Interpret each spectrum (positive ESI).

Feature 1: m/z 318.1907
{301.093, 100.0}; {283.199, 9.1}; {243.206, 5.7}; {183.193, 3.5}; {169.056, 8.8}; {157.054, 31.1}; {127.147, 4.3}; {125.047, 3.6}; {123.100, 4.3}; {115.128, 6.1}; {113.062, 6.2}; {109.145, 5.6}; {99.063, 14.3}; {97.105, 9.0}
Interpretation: Ion formula C15H28NO6+; adduct and structure open. This scan alone may not settle the call. Some main peaks are unassigned, so the spectrum may be mixed. Retention time: 2.9 min.

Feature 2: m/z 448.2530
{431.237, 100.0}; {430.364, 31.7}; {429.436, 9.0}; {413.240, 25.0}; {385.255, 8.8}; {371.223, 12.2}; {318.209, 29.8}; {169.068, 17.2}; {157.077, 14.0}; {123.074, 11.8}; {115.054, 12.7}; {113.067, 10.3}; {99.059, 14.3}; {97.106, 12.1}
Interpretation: Small ions: 157.077 C10H9N2+, 115.054 C9H7+. Retention time: 3.0 min.

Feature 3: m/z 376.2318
{359.231, 100.0}; {358.414, 24.3}; {357.296, 6.5}; {341.247, 39.0}; {299.138, 8.4}; {171.125, 6.5}; {169.139, 6.8}; {157.053, 48.8} = C10H7NO+•; {141.154, 6.9}; {123.120, 5.6}; {113.090, 9.2}; {111.126, 7.0}; {99.078, 37.7}; {97.083, 12.5}
Interpretation: Best ion formula, uncertain: C18H34NO7+. This scan alone may not settle the call. Estimated probability 0.89. Retention time: 3.0 min.

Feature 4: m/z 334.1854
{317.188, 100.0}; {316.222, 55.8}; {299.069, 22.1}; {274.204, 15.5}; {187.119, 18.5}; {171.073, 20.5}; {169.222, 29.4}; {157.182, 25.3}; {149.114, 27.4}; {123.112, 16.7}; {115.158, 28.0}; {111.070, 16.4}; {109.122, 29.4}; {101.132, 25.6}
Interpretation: Ion formula C15H28NO7+; adduct and structure open. This scan alone may not settle the call. Some main peaks are unassigned, so the spectrum may be mixed. Retention time: 3.1 min.

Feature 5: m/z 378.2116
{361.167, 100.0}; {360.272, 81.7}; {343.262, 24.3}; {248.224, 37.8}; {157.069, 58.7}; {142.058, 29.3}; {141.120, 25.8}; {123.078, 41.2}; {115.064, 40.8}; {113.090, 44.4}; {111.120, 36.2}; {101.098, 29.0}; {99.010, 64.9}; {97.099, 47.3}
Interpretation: Best ion formula, uncertain: C17H32NO8+. This scan alone may not settle the call. Some main peaks are unassigned, so the spectrum may be mixed. Retention time: 3.1 min.

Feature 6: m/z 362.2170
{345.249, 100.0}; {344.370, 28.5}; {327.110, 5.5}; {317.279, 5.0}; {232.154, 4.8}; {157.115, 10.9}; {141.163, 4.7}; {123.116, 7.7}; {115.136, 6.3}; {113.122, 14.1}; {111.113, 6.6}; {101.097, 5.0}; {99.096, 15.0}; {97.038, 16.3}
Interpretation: Ion formula C17H32NO7+; adduct and structure open. This scan alone may not settle the call. Some main peaks are unassigned, so the spectrum may be mixed. Retention time: 3.1 min.

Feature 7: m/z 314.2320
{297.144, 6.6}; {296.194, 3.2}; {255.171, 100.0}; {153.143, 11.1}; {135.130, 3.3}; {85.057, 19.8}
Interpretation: Best ion formula, uncertain: C17H32NO4+. This scan alone may not settle the call. Some main peaks are unassigned, so the spectrum may be mixed. Retention time: 3.1 min.

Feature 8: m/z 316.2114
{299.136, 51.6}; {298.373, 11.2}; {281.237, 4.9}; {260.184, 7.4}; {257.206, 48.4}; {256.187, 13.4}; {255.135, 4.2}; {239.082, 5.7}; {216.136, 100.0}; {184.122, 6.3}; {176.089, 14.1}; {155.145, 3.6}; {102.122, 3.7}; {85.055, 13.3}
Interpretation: Best ion formula, uncertain: C16H30NO5+. This scan alone may not settle the call. Retention time: 3.2 min.

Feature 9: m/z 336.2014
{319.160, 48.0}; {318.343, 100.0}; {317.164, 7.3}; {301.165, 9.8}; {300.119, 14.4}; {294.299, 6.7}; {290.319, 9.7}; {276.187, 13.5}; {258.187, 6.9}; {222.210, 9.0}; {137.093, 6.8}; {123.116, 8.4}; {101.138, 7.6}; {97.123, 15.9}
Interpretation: Best ion formula, uncertain: C15H30NO7+. This scan alone may not settle the call. Retention time: 3.4 min.

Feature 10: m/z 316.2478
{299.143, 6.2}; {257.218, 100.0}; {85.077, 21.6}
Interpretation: Best ion formula, uncertain: C17H34NO4+. This scan alone may not settle the call. Some main peaks are unassigned, so the spectrum may be mixed. Retention time: 3.4 min.

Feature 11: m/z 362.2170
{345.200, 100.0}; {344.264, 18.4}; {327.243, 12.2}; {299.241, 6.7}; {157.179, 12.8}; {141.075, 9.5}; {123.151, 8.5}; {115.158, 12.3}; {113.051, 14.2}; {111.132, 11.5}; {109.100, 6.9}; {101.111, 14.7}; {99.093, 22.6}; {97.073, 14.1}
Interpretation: Ion formula C17H32NO7+; adduct and structure open. This scan alone may not settle the call. Some main peaks are unassigned, so the spectrum may be mixed. Retention time: 3.4 min.

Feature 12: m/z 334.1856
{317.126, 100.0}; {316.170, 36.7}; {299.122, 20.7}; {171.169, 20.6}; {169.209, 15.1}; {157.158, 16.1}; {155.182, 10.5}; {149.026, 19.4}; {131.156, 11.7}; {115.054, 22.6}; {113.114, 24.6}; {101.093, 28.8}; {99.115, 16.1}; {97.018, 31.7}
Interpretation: Ion formula C15H28NO7+; adduct and structure open. This scan alone may not settle the call. Some main peaks are unassigned, so the spectrum may be mixed. Retention time: 3.5 min.

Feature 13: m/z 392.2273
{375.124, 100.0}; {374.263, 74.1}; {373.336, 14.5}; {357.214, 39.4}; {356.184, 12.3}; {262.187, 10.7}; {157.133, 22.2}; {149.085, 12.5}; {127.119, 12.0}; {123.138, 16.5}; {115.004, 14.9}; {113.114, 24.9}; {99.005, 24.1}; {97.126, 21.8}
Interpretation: Small ions: 157.133 C8H17N2O+. Retention time: 3.5 min.

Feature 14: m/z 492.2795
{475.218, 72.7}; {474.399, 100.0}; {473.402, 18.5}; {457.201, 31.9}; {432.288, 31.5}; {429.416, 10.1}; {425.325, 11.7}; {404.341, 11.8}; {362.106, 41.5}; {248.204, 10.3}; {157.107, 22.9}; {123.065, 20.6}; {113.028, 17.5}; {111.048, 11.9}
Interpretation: Ion formula C23H42NO10+; adduct and structure open. This scan alone may not settle the call. Some main peaks are unassigned, so the spectrum may be mixed. Retention time: 3.5 min.

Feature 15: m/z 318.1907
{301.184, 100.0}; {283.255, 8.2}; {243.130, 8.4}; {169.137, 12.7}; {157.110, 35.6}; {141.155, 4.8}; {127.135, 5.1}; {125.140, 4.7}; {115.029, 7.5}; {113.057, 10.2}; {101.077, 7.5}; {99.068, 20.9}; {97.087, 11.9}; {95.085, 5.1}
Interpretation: Ion formula C15H28NO6+; adduct and structure open. This scan alone may not settle the call. Some main peaks are unassigned, so the spectrum may be mixed. Retention time: 3.7 min.

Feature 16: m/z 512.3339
{512.335, 36.8} = precursor; {494.324, 11.5} = C24H49NO7P+ (loss of H2O); {184.073, 100.0} = C5H15NO4P+; {104.107, 38.6} = C5H14NO+
Interpretation: Tentatively the lipid LPC 16:0;O (C24H50NO8P, [M+H]+). Estimated probability 0.99. Retention time: 3.7 min.

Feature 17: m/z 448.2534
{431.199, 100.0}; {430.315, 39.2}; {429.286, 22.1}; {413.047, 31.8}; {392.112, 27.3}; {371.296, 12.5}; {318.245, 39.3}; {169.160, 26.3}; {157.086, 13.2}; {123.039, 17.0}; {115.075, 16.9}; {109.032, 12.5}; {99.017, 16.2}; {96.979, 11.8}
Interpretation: Small ions: 157.086 C8H13O3+, 115.075 C6H11O2+. Retention time: 3.8 min.

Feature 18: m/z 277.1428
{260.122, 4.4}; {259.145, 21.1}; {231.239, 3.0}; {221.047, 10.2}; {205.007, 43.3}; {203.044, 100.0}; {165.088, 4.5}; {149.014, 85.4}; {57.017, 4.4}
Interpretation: Ion formula C16H21O4+; adduct and structure open. This scan alone may not settle the call. Some main peaks are unassigned, so the spectrum may be mixed. Retention time: 3.9 min.

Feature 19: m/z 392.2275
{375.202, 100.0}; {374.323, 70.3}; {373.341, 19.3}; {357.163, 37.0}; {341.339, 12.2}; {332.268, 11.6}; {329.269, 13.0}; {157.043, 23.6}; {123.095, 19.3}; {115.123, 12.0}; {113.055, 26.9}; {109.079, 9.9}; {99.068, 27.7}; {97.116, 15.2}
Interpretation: Best ion formula, uncertain: C18H34NO8+. This scan alone may not settle the call. Retention time: 3.9 min.

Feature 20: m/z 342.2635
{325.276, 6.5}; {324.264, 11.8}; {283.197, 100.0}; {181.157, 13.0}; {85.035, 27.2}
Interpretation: Best ion formula, uncertain: C19H36NO4+. This scan alone may not settle the call. Retention time: 4.0 min.

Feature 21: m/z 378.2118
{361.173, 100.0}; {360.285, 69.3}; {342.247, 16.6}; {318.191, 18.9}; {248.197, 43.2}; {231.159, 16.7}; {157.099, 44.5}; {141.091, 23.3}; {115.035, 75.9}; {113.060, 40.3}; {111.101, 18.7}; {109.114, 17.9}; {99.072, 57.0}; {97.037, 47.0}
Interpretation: Best ion formula, uncertain: C17H32NO8+. Retention time: 4.0 min.

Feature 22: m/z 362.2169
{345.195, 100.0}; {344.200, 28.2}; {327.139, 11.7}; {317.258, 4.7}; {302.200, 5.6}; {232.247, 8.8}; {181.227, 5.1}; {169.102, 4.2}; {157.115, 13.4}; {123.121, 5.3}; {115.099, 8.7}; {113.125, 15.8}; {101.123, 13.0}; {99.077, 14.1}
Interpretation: Ion formula C17H32NO7+; adduct and structure open. This scan alone may not settle the call. Retention time: 4.0 min.

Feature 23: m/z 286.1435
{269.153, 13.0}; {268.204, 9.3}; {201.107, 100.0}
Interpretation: Best ion formula, uncertain: C17H20NO3+. This scan alone may not settle the call. Some main peaks are unassigned, so the spectrum may be mixed. Retention time: 4.1 min.

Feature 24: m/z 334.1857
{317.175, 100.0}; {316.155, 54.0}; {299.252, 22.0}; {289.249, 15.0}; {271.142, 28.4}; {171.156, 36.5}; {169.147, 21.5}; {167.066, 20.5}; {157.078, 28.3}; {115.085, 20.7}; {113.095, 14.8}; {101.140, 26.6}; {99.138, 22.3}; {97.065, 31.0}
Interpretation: Ion formula C15H28NO7+; adduct and structure open. This scan alone may not settle the call. Retention time: 4.1 min.

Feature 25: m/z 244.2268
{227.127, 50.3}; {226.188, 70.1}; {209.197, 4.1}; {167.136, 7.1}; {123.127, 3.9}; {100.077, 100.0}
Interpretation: Best ion formula, uncertain: C14H30NO2+. Retention time: 4.1 min.

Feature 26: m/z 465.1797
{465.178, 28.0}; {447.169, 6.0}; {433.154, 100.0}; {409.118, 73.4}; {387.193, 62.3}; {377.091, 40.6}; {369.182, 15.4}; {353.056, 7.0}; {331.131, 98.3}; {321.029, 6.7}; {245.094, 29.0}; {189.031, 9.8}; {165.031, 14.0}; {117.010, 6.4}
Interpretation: Precursor loses CH4O to 433.154, C4H8 to 409.118. Ranked ion formulas (unconfirmed): C20H35O8P2+ (100% of fragment height). The first would be C20H34O8P2 as [M+H]+. If C20H35O8P2+: peaks explained: 447.169 C20H33O7P2+, 433.154 C19H31O7P2+, 409.118 C16H27O8P2+, 377.091 C15H23O7P2+, 369.182 C19H30O5P+, 353.056 C12H19O8P2+, 321.029 C11H15O7P2+, 245.094 C11H18O4P+, 189.031 C7H10O4P+, 165.031 C5H10O4P+. Retention time: 4.1 min.

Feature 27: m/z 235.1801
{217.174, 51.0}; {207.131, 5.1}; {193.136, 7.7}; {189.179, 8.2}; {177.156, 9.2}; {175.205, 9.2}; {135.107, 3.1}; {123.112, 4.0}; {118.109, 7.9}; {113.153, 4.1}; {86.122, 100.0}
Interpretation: Best ion formula, uncertain: C14H23N2O+. This scan alone may not settle the call. Some main peaks are unassigned, so the spectrum may be mixed. Retention time: 4.3 min.

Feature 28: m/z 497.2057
{447.169, 13.0} = C20H33O7P2+ (loss of CH6O2); {440.131, 4.1}; {419.219, 16.0}; {409.117, 3.9}; {401.208, 57.4} = C20H34O6P+ (loss of CH5O3P); {391.107, 6.8}; {301.156, 36.5} = C15H26O4P+ (loss of C6H13O5P); {245.094, 100.0} = C11H18O4P+; {241.062, 13.7} = C11H14O4P+; {197.057, 52.1} = C6H14O5P+; {189.031, 19.9} = C7H10O4P+; {167.047, 8.5} = C5H12O4P+; {149.036, 6.3} = C5H10O3P+; {97.005, 18.0} = CH6O3P+
Interpretation: Best ion formula, uncertain: C21H39O9P2+. Estimated probability 0.51. Retention time: 4.3 min.

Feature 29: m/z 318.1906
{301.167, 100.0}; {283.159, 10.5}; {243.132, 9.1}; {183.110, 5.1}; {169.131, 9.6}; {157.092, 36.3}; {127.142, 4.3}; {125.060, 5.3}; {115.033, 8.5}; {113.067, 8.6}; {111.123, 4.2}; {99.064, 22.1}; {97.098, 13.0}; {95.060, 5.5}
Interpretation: Ion formula C15H28NO6+; adduct and structure open. This scan alone may not settle the call. Retention time: 4.3 min.

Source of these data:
MS platform: LTQ Velos ETD
Run type: pooled QC
Method: LC-MS/MS lipidomics positive mode
Dataset: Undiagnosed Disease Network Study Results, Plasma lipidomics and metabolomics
